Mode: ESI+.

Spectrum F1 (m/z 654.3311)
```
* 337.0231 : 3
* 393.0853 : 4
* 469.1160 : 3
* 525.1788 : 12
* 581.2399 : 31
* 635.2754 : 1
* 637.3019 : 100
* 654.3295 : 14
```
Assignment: Ion formula probably C33H54NO8P2+. tR 160 s.

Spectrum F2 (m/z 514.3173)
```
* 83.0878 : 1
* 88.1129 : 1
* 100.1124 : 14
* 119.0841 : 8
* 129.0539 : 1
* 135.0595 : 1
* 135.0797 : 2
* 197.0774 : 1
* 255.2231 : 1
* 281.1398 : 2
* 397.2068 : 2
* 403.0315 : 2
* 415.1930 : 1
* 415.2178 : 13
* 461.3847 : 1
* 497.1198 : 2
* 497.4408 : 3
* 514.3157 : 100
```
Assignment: By mass alone: 100.1124 C6H14N+, 88.1129 C5H14N+. No formula scored well. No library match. tR 175 s.

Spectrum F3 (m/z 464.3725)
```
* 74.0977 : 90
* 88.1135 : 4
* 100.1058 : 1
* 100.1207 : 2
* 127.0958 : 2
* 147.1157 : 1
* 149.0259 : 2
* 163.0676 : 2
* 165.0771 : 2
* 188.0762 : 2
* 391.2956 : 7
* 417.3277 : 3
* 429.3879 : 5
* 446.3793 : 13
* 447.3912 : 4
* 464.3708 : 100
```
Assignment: Ion formula probably C28H50NO4+. A better scan would help confirm this. tR 237 s.

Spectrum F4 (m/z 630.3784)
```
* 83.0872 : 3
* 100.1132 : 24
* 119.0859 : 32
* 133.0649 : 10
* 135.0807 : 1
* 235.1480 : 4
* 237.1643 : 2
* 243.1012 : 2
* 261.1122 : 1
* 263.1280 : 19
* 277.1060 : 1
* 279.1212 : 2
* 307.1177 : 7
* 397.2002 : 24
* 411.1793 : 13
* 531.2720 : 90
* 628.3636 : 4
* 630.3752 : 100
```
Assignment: By mass alone: 119.0859 C9H11+. Candidate ion formulas, none certain: C39H52NO6+ (86% of fragment height). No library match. tR 128 s.

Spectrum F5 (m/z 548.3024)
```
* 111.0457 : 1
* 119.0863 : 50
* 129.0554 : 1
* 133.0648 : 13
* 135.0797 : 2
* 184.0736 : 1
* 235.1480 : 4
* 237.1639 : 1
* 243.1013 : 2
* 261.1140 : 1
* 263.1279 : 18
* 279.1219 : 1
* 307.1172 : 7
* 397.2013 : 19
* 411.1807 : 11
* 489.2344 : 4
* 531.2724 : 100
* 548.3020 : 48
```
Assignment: Likely formula C33H38O6 ([M+NH4]+, ion C33H42NO6+). A better scan would help confirm this. tR 120 s.
Peaks:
119.0863 = C9H11+
133.0648 = C9H9O+
235.1480 = C18H19+
263.1279 = C15H19O4+
307.1172 = C16H19O6+
397.2013 = C24H29O5+
411.1807 = C24H27O6+
531.2724 = C33H39O6+
548.3020 = C33H42NO6+ precursor

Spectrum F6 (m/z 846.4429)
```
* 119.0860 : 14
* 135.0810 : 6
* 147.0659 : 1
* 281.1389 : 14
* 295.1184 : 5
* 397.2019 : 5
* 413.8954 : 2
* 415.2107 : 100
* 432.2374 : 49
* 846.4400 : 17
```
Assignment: By mass alone: 135.0810 C9H11O+, 119.0860 C9H11+. No formula scored well. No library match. tR 34 s.

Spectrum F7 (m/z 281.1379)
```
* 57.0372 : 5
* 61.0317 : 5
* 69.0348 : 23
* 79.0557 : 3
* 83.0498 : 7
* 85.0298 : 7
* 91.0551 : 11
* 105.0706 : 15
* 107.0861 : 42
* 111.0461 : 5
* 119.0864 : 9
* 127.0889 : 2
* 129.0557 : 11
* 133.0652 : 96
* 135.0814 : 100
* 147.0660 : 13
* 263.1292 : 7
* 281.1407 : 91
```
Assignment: Neutral losses: C6H10O4 to 135.0814. By mass alone: 119.0864 C9H11+, 107.0861 C8H11+, 105.0706 C8H9+, 91.0551 C7H7+, 83.0498 C5H7O+. No formula scored well. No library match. tR 47 s.

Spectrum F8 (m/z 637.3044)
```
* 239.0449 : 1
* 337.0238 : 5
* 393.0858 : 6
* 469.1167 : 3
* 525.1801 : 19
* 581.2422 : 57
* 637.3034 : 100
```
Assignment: Ion formula probably C33H51O8P2+. This ion alone may not settle the call. tR 160 s.
Peaks:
337.0238 = C11H15O8P2+
393.0858 = C15H23O8P2+
469.1167 = C21H27O8P2+
525.1801 = C25H35O8P2+
581.2422 = C29H43O8P2+
637.3034 = C33H51O8P2+ precursor

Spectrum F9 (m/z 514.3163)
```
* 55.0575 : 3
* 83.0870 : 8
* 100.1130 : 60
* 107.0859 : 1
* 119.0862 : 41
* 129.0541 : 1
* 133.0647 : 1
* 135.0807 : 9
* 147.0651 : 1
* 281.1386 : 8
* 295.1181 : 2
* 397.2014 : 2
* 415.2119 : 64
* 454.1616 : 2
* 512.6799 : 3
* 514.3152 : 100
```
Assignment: By mass alone: 135.0807 C9H11O+, 119.0862 C9H11+, 100.1130 C6H14N+. Candidate ion formulas, none certain: C30H44NO6+ (82% of fragment height). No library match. tR 41 s.

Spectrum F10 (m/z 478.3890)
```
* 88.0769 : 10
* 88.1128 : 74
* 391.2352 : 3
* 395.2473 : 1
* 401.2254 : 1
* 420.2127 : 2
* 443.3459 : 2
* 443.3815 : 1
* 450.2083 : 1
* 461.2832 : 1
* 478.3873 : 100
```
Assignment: The ion is C29H52NO4+. A better scan would help confirm this. tR 178 s.
Peaks:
88.1128 = C5H14N+
478.3873 = C29H52NO4+ precursor

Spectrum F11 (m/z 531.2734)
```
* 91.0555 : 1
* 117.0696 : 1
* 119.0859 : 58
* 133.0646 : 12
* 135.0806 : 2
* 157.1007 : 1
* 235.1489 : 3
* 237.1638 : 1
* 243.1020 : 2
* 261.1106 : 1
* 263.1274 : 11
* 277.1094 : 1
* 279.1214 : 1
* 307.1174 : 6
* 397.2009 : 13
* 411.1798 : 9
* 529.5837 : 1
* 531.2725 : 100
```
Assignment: Candidate ion formulas, none certain: C33H39O6+ (90% of fragment height). If C33H39O6+: peaks explained: 411.1798 C24H27O6+, 397.2009 C24H29O5+, 307.1174 C16H19O6+, 263.1274 C15H19O4+, 243.1020 C15H15O3+, 235.1489 C18H19+, 133.0646 C9H9O+, 119.0859 C9H11+. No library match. tR 168 s.

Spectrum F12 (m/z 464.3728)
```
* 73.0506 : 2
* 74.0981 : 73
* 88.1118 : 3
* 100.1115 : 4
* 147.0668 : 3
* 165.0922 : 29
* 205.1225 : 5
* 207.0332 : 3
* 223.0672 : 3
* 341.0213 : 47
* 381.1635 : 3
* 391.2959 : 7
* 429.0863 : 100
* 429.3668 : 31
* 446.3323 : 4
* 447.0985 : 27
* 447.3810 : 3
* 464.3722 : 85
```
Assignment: Likely siloxane background ion. tR 211 s.

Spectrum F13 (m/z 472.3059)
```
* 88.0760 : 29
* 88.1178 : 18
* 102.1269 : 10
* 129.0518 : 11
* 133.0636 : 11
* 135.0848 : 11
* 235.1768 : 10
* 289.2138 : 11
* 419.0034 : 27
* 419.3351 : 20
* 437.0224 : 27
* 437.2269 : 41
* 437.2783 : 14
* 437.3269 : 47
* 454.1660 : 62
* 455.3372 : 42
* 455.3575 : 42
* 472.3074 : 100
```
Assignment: By mass alone: 102.1269 C6H16N+, 88.0760 C4H10NO+. No formula scored well. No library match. tR 43 s.

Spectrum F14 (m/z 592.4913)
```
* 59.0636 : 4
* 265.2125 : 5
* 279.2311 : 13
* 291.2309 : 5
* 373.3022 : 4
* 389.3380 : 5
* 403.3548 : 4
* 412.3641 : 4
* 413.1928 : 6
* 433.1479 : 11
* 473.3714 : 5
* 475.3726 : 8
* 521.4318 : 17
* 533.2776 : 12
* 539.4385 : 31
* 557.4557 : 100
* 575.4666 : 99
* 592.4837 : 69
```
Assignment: Neutral losses: NH3 to 575.4666, H2O + NH3 to 557.4557. No formula scored well. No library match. tR 176 s.

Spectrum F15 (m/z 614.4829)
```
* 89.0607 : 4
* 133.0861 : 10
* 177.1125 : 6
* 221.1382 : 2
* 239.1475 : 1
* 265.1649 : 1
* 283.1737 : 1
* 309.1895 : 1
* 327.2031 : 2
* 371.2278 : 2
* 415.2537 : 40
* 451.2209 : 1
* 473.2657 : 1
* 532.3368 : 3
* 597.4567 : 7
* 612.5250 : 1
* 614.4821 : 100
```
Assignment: Likely formula C31H64O10 ([M+NH4]+, ion C31H68NO10+). tR 117 s.
Peaks:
133.0861 = C6H13O3+
177.1125 = C8H17O4+
221.1382 = C10H21O5+
371.2278 = C16H35O9+
415.2537 = C18H39O10+
597.4567 = C31H65O10+
614.4821 = C31H68NO10+ precursor
Chance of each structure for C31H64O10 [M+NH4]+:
CCCCCCCCCCCCCOCCOCCOCCOCCOCCOCCOCCOCCOCCO, p=0.05
CCCCCCCC(CCCCC)OCCOCCOCCOCCOCCOCCOCCOCCOCCO, p=0.05
CCCCCCCCCCCC(C)OCCOCCOCCOCCOCCOCCOCCOCCOCCO (in silico), p=0.03
something else, p=0.87

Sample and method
Run type: pooled QC
Method: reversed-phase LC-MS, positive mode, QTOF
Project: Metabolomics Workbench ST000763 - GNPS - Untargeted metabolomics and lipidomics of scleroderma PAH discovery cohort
